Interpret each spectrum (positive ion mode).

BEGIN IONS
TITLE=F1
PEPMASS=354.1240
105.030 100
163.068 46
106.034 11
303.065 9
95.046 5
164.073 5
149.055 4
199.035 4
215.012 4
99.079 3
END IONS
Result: Not annotated. Elutes at 6.8 min.

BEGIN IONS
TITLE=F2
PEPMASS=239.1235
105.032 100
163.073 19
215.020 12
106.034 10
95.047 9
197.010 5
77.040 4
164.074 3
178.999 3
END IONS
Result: Candidate ion formulas, none certain: C8H19N2O6+, score 0.30. Elutes at 6.2 min.

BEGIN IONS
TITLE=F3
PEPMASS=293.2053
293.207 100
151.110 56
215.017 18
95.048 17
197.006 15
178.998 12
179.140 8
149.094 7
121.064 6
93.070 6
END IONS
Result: Tentative composition C16H30NaO3+. This scan alone may not settle the call. Elutes at 6.3 min.
Fragment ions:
  93.070 C7H9+
  149.094 C8H14NaO+
  179.140 C10H20NaO+
  293.207 C16H30NaO3+ precursor

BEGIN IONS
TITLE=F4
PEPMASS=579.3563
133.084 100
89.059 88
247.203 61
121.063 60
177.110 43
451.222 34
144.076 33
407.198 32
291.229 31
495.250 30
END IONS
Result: By mass alone: 89.059 C4H9O2+. Possible markers: 89.059 (polyethylene glycol unit). Elutes at 6.9 min.

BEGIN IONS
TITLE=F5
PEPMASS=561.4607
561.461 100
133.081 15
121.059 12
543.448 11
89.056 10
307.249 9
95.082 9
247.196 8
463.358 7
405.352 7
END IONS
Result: Mass differences fit H2O to 543.448. Elutes at 6.9 min.

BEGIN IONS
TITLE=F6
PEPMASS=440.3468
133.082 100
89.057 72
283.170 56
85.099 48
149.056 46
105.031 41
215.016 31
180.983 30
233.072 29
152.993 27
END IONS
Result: By mass alone: 85.099 C6H13+. Elutes at 6.4 min.

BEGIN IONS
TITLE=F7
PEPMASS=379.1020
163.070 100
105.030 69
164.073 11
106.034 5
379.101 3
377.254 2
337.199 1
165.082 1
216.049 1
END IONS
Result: Candidate ion formulas, none certain: C18H18F2N2O3P+, score 0.21. Elutes at 6.7 min.

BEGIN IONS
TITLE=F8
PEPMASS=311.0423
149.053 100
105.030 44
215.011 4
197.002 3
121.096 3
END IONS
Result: Candidate ion formulas, none certain: C12H12N2O6P+, score 0.48. Elutes at 6.9 min.

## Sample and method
Species: Homo sapiens
Instrument: maXis
Preparation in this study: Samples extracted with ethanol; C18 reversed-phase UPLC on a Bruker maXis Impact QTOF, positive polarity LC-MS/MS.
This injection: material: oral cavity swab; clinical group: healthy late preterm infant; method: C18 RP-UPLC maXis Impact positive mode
